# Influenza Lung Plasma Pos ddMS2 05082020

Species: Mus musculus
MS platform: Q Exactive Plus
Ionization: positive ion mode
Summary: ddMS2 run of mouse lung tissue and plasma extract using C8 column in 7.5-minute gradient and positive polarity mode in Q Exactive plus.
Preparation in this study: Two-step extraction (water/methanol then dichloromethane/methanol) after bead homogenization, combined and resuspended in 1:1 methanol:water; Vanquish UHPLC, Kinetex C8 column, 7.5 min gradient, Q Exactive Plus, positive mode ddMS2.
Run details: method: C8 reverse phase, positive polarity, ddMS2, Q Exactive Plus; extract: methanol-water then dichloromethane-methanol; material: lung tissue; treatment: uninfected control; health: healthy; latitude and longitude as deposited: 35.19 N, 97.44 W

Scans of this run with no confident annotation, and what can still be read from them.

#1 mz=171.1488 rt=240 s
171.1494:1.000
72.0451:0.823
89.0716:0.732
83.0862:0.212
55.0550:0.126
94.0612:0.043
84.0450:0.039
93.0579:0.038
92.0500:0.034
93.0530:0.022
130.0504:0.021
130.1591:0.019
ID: Ion C9H19N2O+, likely [M+H]+ of C9H18N2O; structure open. Confidence 0.89.
Assigned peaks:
55.0550: C4H7+ (loss of C5H12N2O)
72.0451: C3H6NO+ (loss of C6H13N)
83.0862: C6H11+ (loss of C3H8N2O)
84.0450: C4H6NO+ (loss of C5H13N)
89.0716: C3H9N2O+ (loss of C6H10)
92.0500: C6H6N+ (loss of C3H13NO)
171.1494: precursor
Structure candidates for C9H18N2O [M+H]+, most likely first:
3-Cyclohexyl-1,1-dimethylurea, CN(C)C(=O)NC1CCCCC1 (28%)
none of these (72%)

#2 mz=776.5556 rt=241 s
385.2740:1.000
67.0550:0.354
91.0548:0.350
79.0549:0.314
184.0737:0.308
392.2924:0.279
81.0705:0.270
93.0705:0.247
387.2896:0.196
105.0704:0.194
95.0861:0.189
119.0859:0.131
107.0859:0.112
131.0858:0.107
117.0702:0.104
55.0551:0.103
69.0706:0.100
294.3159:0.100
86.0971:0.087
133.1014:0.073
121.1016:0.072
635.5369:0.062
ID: Best ion formula, uncertain: C45H79NO7P+. Likely class: Glycerophospholipids. Confidence 0.85.
Assigned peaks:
55.0551: C4H7+
67.0550: C5H7+
69.0706: C5H9+
79.0549: C6H7+
81.0705: C6H9+
86.0971: C5H12N+
91.0548: C7H7+
93.0705: C7H9+
95.0861: C7H11+
105.0704: C8H9+
107.0859: C8H11+
117.0702: C9H9+
119.0859: C9H11+
121.1016: C9H13+
131.0858: C10H11+
133.1014: C10H13+
184.0737: C5H15NO4P+
294.3159: C20H40N+
387.2896: C25H39O3+
392.2924: C20H43NO4P+

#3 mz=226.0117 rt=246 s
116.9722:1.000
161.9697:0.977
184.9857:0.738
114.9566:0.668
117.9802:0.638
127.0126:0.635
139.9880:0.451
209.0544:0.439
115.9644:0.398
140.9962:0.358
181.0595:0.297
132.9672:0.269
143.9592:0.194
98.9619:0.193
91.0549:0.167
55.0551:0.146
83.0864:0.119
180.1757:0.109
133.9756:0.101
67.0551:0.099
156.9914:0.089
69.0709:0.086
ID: Reads as inorganic or metal-containing ion. Confidence 0.80.

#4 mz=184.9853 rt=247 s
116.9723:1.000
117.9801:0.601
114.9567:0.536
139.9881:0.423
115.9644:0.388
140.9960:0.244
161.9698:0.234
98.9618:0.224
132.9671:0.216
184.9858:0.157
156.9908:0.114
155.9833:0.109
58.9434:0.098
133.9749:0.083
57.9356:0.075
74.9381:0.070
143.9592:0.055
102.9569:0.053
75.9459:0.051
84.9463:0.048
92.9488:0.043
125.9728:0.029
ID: Reads as inorganic or metal-containing ion. Confidence 0.80.

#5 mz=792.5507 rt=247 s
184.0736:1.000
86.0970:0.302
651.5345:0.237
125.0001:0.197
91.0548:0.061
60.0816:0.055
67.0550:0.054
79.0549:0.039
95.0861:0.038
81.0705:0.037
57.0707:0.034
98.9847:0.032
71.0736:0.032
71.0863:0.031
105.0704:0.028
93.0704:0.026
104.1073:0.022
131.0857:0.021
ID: Best ion formula, uncertain: C45H79NO8P+. Likely class: Glycerophospholipids. Confidence 0.85.
Assigned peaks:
60.0816: C3H10N+
67.0550: C5H7+
86.0970: C5H12N+
91.0548: C7H7+
125.0001: C2H6O4P+
184.0736: C5H15NO4P+

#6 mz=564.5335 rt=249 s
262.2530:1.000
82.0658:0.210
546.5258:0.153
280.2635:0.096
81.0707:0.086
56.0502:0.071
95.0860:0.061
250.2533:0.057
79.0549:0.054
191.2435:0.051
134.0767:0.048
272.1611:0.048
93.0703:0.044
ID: Tentatively the lipid Cer 36:2;O2 (C36H69NO3, [M+H]+). Confidence 0.52.
Assigned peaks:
56.0502: C3H6N+
79.0549: C6H7+
81.0707: C6H9+
82.0658: C5H8N+
93.0703: C7H9+
95.0860: C7H11+
250.2533: C17H32N+
262.2530: C18H32N+
280.2635: C18H34NO+
546.5258: C36H68NO2+ (loss of H2O)

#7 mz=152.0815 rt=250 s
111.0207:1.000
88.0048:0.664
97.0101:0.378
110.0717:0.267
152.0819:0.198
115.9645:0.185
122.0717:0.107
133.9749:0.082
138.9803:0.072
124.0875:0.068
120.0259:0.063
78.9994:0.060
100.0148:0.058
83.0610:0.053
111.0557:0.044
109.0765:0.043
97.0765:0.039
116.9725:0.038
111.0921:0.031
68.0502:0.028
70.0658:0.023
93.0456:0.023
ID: Best ion formula, uncertain: C7H10N3O+. The call may need more than this one scan. Some main peaks are unassigned, so the spectrum may be mixed.

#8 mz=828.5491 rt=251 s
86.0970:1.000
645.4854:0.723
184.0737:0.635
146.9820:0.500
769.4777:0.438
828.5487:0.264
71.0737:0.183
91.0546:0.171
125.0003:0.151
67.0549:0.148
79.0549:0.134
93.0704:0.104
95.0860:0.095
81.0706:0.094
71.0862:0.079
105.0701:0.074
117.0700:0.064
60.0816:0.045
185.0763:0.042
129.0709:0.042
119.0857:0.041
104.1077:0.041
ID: Ion C46H80NNaO8P+, likely [M+Na]+ of C46H80NO8P; structure open. Likely class: Glycerophospholipids. Confidence 0.84.
Assigned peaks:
60.0816: C3H10N+
67.0549: C5H7+
71.0862: C5H11+
79.0549: C6H7+
81.0706: C6H9+
86.0970: C5H12N+
91.0546: C7H7+
93.0704: C7H9+
95.0860: C7H11+
104.1077: C5H14NO+
105.0701: C8H9+
117.0700: C9H9+
119.0857: C9H11+
129.0709: C10H9+
146.9820: C2H5NaO4P+
828.5487: precursor

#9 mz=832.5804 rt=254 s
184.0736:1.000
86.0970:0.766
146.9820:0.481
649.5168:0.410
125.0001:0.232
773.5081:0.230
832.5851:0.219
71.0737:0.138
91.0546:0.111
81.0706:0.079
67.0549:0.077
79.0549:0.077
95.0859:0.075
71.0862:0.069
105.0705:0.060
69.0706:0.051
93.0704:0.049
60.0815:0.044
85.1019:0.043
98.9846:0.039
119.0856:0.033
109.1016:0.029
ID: Best ion formula, uncertain: C46H84NNaO8P+. Confidence 0.57.
Assigned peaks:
60.0815: C3H10N+
67.0549: C5H7+
69.0706: C5H9+
71.0862: C5H11+
79.0549: C6H7+
81.0706: C6H9+
85.1019: C6H13+
86.0970: C5H12N+
91.0546: C7H7+
93.0704: C7H9+
95.0859: C7H11+
105.0705: C8H9+
146.9820: C2H5NaO4P+
832.5851: precursor

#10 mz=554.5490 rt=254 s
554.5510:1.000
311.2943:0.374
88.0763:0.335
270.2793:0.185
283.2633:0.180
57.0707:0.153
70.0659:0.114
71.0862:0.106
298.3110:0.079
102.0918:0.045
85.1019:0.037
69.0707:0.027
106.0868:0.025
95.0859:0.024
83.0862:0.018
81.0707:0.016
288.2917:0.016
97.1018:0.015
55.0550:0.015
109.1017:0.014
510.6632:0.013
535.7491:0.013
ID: The ion is C35H72NO3+. Confidence 0.99.
Assigned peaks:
57.0707: C4H9+
69.0707: C5H9+
71.0862: C5H11+
81.0707: C6H9+
83.0862: C6H11+
85.1019: C6H13+
95.0859: C7H11+
97.1018: C7H13+
270.2793: C17H36NO+
283.2633: C18H35O2+
288.2917: C17H38NO2+
298.3110: C19H40NO+
554.5510: precursor

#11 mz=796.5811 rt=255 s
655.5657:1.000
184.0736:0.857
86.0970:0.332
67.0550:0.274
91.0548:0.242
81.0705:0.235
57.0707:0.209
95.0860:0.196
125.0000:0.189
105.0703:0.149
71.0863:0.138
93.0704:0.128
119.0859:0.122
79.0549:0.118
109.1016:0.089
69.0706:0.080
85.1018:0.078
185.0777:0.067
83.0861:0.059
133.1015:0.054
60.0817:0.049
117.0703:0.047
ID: The ion is C45H83NO8P+. Likely class: Glycerophospholipids. Confidence 0.94.
Assigned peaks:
57.0707: C4H9+
60.0817: C3H10N+
67.0550: C5H7+
69.0706: C5H9+
71.0863: C5H11+
79.0549: C6H7+
81.0705: C6H9+
83.0861: C6H11+
85.1018: C6H13+
86.0970: C5H12N+
91.0548: C7H7+
93.0704: C7H9+
95.0860: C7H11+
105.0703: C8H9+
109.1016: C8H13+
117.0703: C9H9+
119.0859: C9H11+
125.0000: C2H6O4P+
133.1015: C10H13+
184.0736: C5H15NO4P+

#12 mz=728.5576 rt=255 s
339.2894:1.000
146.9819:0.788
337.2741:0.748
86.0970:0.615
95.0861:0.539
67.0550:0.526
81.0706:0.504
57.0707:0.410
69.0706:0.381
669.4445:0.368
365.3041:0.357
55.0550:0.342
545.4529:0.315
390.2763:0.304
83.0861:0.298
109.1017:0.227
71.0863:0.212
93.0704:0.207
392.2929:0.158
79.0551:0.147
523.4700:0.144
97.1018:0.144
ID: Tentatively the lipid PE O-36:3 (C41H78NO7P, [M+H]+). Confidence 0.69.
Assigned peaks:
55.0550: C4H7+
57.0707: C4H9+
67.0550: C5H7+
69.0706: C5H9+
71.0863: C5H11+
79.0551: C6H7+
81.0706: C6H9+
83.0861: C6H11+
86.0970: C5H12N+
93.0704: C7H9+
95.0861: C7H11+
97.1018: C7H13+
109.1017: C8H13+
337.2741: C21H37O3+
339.2894: C21H39O3+
392.2929: C20H43NO4P+

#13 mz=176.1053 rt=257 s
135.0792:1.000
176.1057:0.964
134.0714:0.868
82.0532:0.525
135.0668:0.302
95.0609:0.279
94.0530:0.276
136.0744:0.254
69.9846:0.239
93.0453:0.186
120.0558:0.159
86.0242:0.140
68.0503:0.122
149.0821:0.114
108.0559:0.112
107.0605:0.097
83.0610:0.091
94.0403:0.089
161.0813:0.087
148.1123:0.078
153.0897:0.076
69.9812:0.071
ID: By mass alone: 148.1123 C10H14N+, 135.0668 C6H7N4+, 134.0714 C7H8N3+, 120.0558 C6H6N3+, 108.0559 C5H6N3+, 107.0605 C6H7N2+, 86.0242 C3H4NO2+, 83.0610 C4H7N2+, 68.0503 C4H6N+. No confident formula. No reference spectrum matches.

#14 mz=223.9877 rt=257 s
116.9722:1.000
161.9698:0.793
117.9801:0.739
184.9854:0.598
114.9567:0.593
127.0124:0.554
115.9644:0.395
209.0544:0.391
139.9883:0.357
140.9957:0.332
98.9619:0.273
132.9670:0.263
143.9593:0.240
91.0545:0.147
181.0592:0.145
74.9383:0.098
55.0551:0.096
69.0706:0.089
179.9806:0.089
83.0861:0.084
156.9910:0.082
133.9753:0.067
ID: Reads as inorganic or metal-containing ion. Confidence 0.80.

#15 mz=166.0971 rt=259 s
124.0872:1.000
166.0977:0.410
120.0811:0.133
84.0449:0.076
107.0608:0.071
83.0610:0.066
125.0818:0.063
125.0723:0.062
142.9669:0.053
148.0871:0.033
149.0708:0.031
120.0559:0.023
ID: Ion C8H12N3O+, likely [M+H]+ of C8H11N3O; structure open. Confidence 0.85.
Assigned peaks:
83.0610: C4H7N2+ (loss of C4H5NO)
84.0449: C4H6NO+ (loss of C4H6N2)
107.0608: C6H7N2+ (loss of C2H5NO)
124.0872: C6H10N3+ (loss of C2H2O)
125.0723: C6H9N2O+ (loss of C2H3N)
166.0977: precursor
